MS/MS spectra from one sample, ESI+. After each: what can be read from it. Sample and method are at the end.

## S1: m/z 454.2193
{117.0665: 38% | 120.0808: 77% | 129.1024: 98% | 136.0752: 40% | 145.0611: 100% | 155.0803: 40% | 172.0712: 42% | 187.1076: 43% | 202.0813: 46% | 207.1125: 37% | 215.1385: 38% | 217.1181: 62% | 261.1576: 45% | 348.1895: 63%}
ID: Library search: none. Formula: undetermined. By mass alone: 172.0712 C6H10N3O3+, 145.0611 C5H9N2O3+. Observed at 2.7 min.

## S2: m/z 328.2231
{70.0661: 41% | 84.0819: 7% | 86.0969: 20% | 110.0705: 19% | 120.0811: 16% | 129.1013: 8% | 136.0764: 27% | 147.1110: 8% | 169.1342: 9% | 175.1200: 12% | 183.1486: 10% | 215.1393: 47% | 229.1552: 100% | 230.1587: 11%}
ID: [M+H]+ of C16H29N3O4; a weak lead is CCC(C)C(NC(=O)C1CCCN1C(=O)C(N)C(C)C)C(=O)O or something close to it. Estimated probability 0.52. Observed at 2.7 min.
Structure candidates for C16H29N3O4 [M+H]+, most likely first: CCC(C)C(NC(=O)C1CCCN1C(=O)C(N)C(C)C)C(=O)O 0.32; Diprotin B, CC(C)CC(NC(=O)C1CCCN1C(=O)C(N)C(C)C)C(=O)O 0.21; Ile-Pro-Val, CCC(C)C(N)C(=O)N1CCCC1C(=O)NC(C(=O)O)C(C)C 0.04; none of these 0.43

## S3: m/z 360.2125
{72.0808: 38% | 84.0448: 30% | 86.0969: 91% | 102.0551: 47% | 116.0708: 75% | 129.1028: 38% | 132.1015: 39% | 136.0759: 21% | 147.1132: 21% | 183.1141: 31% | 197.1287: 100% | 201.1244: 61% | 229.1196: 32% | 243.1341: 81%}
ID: [M+H]+ of C16H29N3O6; a weak lead is Glu-Leu-Val, CC(C)CC(NC(=O)C(N)CCC(=O)O)C(=O)NC(C(=O)O)C(C)C or something close to it. Estimated probability 0.51. Observed at 2.7 min.
Structure candidates for C16H29N3O6 [M+H]+, most likely first: Val-Glu-Leu, CC(C)CC(NC(=O)C(CCC(=O)O)NC(=O)C(N)C(C)C)C(=O)O 0.11; Glu-Leu-Val, CC(C)CC(NC(=O)C(N)CCC(=O)O)C(=O)NC(C(=O)O)C(C)C 0.06; Val-Glu-Ile, CCC(C)C(NC(=O)C(CCC(=O)O)NC(=O)C(N)C(C)C)C(=O)O 0.06; Glu-Val-Leu, CC(C)CC(NC(=O)C(NC(=O)C(N)CCC(=O)O)C(C)C)C(=O)O 0.04; Glu-Ile-Val, CCC(C)C(NC(=O)C(N)CCC(=O)O)C(=O)NC(C(=O)O)C(C)C 0.03; none of these 0.70

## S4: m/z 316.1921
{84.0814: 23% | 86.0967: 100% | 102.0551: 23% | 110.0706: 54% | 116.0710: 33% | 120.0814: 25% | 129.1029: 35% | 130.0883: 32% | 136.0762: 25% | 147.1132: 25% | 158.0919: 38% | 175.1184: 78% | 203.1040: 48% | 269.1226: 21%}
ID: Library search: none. Formula: undetermined. By mass alone: 116.0710 C5H10NO2+, 102.0551 C4H8NO2+, 86.0967 C5H12N+, 84.0814 C5H10N+. Possible markers: 86.0967 (leucine or isoleucine immonium), 84.0814 (lysine or pipecolate immonium). Observed at 2.7 min.

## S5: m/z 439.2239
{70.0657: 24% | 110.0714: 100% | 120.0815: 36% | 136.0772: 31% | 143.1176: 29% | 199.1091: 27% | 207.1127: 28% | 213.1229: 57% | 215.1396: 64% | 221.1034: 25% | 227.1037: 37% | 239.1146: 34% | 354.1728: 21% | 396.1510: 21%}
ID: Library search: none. Formula: undetermined. By mass alone: 70.0657 C4H8N+. Possible markers: 70.0657 (proline immonium). Observed at 2.7 min.

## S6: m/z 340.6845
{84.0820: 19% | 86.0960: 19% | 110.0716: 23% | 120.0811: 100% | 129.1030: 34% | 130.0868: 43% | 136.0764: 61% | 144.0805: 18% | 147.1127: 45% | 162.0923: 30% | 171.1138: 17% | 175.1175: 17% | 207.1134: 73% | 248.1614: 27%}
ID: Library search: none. Formula: undetermined. By mass alone: 136.0764 C8H10NO+, 86.0960 C5H12N+, 84.0820 C5H10N+. Possible markers: 136.0764 (tyrosine immonium), 86.0960 (leucine or isoleucine immonium), 84.0820 (lysine or pipecolate immonium). Observed at 2.7 min.

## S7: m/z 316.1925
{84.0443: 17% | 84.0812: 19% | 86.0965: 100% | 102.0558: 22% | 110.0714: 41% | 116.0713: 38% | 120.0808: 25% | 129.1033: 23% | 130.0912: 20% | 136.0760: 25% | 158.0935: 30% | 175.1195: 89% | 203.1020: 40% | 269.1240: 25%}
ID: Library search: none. Formula: undetermined. By mass alone: 116.0713 C5H10NO2+, 102.0558 C4H8NO2+, 86.0965 C5H12N+, 84.0812 C5H10N+, 84.0443 C4H6NO+. Possible markers: 86.0965 (leucine or isoleucine immonium), 84.0812 (lysine or pipecolate immonium), 84.0443 (glutamate or glutamine fragment). Observed at 2.8 min.

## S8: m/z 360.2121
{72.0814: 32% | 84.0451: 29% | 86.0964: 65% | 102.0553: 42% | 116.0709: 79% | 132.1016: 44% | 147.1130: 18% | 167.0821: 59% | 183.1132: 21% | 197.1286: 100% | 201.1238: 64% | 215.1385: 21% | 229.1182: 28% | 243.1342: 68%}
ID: Peaks explained: 243.1342 C11H19N2O4+, 197.1286 C10H17N2O2+, 116.0709 C5H10NO2+. [M+H]+ of C16H29N3O6; a weak lead is Glu-Leu-Val, CC(C)CC(NC(=O)C(N)CCC(=O)O)C(=O)NC(C(=O)O)C(C)C or something close to it. Estimated probability 0.51. Observed at 2.8 min.
Structure candidates for C16H29N3O6 [M+H]+, most likely first: Val-Glu-Leu, CC(C)CC(NC(=O)C(CCC(=O)O)NC(=O)C(N)C(C)C)C(=O)O 0.11; Glu-Leu-Val, CC(C)CC(NC(=O)C(N)CCC(=O)O)C(=O)NC(C(=O)O)C(C)C 0.06; Val-Glu-Ile, CCC(C)C(NC(=O)C(CCC(=O)O)NC(=O)C(N)C(C)C)C(=O)O 0.06; Glu-Val-Leu, CC(C)CC(NC(=O)C(NC(=O)C(N)CCC(=O)O)C(C)C)C(=O)O 0.04; Glu-Ile-Val, CCC(C)C(NC(=O)C(N)CCC(=O)O)C(=O)NC(C(=O)O)C(C)C 0.03; none of these 0.70

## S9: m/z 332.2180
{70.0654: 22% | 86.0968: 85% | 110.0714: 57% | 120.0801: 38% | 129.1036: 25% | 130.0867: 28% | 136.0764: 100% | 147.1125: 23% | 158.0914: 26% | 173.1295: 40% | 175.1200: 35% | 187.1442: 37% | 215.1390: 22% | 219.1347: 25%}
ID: Best ion formula, uncertain: C15H30N3O5+. Estimated probability 0.54. Observed at 2.8 min.
Structure candidates for C15H29N3O5 [M+H]+, most likely first: Ser-Ile-Ile, CCC(C)C(NC(=O)C(NC(=O)C(N)CO)C(C)CC)C(=O)O 0.21; Ile-Ser-Ile, CCC(C)C(N)C(=O)NC(CO)C(=O)NC(C(=O)O)C(C)CC 0.05; Leu-Thr-Val, CC(C)CC(N)C(=O)NC(C(=O)NC(C(=O)O)C(C)C)C(C)O 0.03; none of these 0.71

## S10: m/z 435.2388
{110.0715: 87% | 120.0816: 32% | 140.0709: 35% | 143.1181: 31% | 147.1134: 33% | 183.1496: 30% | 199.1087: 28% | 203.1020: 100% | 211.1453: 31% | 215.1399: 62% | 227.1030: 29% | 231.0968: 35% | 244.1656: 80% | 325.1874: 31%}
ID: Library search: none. Formula: undetermined. Observed at 2.8 min.

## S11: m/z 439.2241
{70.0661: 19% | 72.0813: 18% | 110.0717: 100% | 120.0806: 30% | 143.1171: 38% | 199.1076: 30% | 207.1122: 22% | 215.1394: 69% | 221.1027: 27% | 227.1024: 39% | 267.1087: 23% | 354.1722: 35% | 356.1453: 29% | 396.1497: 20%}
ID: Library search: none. Formula: undetermined. By mass alone: 72.0813 C4H10N+, 70.0661 C4H8N+. Possible markers: 70.0661 (proline immonium). Observed at 2.8 min.

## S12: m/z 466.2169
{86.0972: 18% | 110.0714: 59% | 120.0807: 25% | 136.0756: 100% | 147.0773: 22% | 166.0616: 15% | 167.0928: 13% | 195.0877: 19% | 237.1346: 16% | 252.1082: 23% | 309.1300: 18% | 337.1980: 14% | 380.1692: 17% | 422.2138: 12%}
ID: Best ion formula, uncertain: C20H33N3NaO8+. This ion alone may not settle the call. Estimated probability 0.67. Observed at 2.8 min.

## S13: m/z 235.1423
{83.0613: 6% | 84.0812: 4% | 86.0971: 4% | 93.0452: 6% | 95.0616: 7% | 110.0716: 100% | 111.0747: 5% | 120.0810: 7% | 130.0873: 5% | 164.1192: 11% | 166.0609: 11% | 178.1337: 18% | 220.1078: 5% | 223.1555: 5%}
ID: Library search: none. Formula: undetermined. By mass alone: 95.0616 C5H7N2+, 83.0613 C4H7N2+. Observed at 2.8 min.

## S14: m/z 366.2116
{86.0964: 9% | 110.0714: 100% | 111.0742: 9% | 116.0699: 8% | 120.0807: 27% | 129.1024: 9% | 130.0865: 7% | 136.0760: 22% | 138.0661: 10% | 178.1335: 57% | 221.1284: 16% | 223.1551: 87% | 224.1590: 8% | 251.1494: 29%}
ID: [M+H]+ of C17H27N5O4; a weak lead is CC(C)CC(NC(=O)C(N)Cc1cnc[nH]1)C(=O)N1CCCC1C(=O)O or something close to it. Estimated probability 0.52. Observed at 2.8 min.
Structure candidates for C17H27N5O4 [M+H]+, most likely first: CC(C)CC(NC(=O)C(N)Cc1cnc[nH]1)C(=O)N1CCCC1C(=O)O 0.25; CCC(C)C(NC(=O)C(N)Cc1cnc[nH]1)C(=O)N1CCCC1C(=O)O 0.16; none of these 0.59

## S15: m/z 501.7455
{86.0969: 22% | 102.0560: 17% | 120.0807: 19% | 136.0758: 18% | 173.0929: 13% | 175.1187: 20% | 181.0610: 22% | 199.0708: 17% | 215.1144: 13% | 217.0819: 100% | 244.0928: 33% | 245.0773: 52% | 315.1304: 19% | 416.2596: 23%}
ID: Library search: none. Formula: undetermined. By mass alone: 102.0560 C4H8NO2+, 86.0969 C5H12N+. Possible markers: 86.0969 (leucine or isoleucine immonium). Observed at 2.8 min.

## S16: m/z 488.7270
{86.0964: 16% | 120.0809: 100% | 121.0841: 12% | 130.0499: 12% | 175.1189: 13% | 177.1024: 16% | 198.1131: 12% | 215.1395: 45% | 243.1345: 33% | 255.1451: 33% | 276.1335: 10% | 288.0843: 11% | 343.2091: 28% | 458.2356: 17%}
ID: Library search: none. Formula: undetermined. By mass alone: 130.0499 C5H8NO3+, 86.0964 C5H12N+. Possible markers: 86.0964 (leucine or isoleucine immonium). Observed at 2.9 min.

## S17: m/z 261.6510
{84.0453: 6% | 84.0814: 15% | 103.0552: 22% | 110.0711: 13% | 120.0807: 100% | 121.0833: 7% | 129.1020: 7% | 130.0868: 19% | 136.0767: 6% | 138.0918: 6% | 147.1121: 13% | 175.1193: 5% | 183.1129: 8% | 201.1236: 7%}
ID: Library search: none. Formula: undetermined. Observed at 2.9 min.

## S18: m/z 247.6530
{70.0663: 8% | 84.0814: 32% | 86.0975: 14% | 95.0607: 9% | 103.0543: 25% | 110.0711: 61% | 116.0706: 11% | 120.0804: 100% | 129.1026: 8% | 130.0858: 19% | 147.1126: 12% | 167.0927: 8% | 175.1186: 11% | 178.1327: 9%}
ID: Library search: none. Formula: undetermined. Observed at 2.9 min.

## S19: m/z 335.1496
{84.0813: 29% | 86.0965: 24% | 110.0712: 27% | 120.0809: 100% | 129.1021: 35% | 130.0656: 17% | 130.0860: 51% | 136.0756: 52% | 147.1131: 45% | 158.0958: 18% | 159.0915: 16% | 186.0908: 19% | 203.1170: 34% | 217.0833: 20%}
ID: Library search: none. Formula: undetermined. By mass alone: 159.0915 C10H11N2+, 147.1131 C6H15N2O2+, 130.0656 C9H8N+, 110.0712 C5H8N3+, 86.0965 C5H12N+, 84.0813 C5H10N+. Possible markers: 159.0915 (tryptophan immonium), 130.0656 (indole methylene), 110.0712 (histidine immonium). Observed at 3.0 min.

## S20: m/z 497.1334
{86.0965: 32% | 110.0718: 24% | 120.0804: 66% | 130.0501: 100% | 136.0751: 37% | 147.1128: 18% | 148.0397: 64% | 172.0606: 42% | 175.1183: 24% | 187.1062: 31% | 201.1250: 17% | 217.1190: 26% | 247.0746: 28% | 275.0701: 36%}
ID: Best ion formula, uncertain: C20H25N4O9S+. Estimated probability 0.65. Observed at 3.0 min.

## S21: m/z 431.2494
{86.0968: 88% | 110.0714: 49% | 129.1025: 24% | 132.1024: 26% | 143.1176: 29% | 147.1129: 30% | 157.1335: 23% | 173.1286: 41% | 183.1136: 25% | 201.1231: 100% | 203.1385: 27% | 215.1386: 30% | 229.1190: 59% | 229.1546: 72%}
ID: Assigned ions: 229.1546 C11H21N2O3+, 229.1190 C10H17N2O4+, 201.1231 C9H17N2O3+, 86.0968 C5H12N+. C19H35N4O7+; most likely C19H34N4O7 as [M+H]+. No structure assigned. Estimated probability 0.85. Observed at 3.0 min.

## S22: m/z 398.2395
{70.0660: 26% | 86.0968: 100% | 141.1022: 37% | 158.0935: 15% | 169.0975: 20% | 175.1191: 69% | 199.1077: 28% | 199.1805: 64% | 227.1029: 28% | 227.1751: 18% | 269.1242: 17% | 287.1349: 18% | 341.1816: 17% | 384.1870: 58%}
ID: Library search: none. Formula: undetermined. By mass alone: 86.0968 C5H12N+, 70.0660 C4H8N+. Possible markers: 86.0968 (leucine or isoleucine immonium), 70.0660 (proline immonium). Observed at 3.0 min.

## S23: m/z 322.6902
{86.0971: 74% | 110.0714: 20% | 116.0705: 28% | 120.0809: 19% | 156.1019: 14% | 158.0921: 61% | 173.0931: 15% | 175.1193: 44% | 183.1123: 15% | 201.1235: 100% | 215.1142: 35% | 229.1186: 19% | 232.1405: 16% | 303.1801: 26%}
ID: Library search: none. Formula: undetermined. By mass alone: 116.0705 C5H10NO2+, 86.0971 C5H12N+. Possible markers: 86.0971 (leucine or isoleucine immonium). Observed at 3.0 min.

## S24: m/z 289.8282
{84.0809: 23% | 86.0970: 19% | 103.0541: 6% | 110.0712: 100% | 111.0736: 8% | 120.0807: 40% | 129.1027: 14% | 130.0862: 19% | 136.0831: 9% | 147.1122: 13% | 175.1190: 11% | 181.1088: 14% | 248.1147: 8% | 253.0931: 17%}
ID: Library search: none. Formula: undetermined. By mass alone: 86.0970 C5H12N+, 84.0809 C5H10N+. Possible markers: 86.0970 (leucine or isoleucine immonium), 84.0809 (lysine or pipecolate immonium). Observed at 3.0 min.

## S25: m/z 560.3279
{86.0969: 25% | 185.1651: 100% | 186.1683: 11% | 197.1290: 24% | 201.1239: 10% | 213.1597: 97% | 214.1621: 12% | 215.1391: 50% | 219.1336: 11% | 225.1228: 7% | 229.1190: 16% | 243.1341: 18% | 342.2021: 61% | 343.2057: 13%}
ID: Assigned ions: 342.2021 C16H28N3O5+, 215.1391 C10H19N2O3+, 213.1597 C11H21N2O2+, 197.1290 C10H17N2O2+, 185.1651 C10H21N2O+, 86.0969 C5H12N+. [M+H]+ of C25H45N5O9; a weak lead is CCC(C)C(NC(=O)C(NC(=O)C(CC(C)C)NC(=O)C(N)CCC(=O)O)C(C)C)C(=O)NC(CO)C(=O)O or something close to it. Estimated probability 0.52. Observed at 3.0 min.

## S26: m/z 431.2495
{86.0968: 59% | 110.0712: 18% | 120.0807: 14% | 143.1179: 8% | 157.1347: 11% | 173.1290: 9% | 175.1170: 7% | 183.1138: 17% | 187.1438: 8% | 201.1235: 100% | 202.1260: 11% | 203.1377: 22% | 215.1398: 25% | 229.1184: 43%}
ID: C19H35N4O7+; most likely C19H34N4O7 as [M+H]+. No structure assigned. Estimated probability 0.87. Observed at 3.0 min.

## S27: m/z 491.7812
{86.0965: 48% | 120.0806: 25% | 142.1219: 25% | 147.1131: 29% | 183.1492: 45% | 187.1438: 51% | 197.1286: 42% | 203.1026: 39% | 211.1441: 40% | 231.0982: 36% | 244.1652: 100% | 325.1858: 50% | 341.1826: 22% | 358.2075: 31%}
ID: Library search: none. Formula: undetermined. By mass alone: 147.1131 C6H15N2O2+, 86.0965 C5H12N+. Possible markers: 86.0965 (leucine or isoleucine immonium). Observed at 3.1 min.

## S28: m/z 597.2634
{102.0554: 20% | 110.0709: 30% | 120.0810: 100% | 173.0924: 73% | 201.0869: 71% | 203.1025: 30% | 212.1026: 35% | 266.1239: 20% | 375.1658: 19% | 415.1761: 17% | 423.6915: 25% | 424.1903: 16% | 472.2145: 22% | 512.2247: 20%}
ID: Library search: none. Formula: undetermined. By mass alone: 110.0709 C5H8N3+, 102.0554 C4H8NO2+. Possible markers: 110.0709 (histidine immonium). Observed at 3.1 min.

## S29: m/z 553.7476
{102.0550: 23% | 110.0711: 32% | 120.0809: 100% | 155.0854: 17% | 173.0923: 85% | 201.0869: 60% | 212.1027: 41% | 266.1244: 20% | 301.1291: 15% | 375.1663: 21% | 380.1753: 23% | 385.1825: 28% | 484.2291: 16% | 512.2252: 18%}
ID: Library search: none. Formula: undetermined. By mass alone: 173.0923 C7H13N2O3+, 155.0854 C12H11+, 110.0711 C5H8N3+, 102.0550 C4H8NO2+. Possible markers: 110.0711 (histidine immonium). Observed at 3.1 min.

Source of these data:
Sample origin: Mus musculus
Instrument: impact
Method: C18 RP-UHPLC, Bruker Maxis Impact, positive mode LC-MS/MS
Keywords: GNPS, Metabolomics, mus musculus
MassIVE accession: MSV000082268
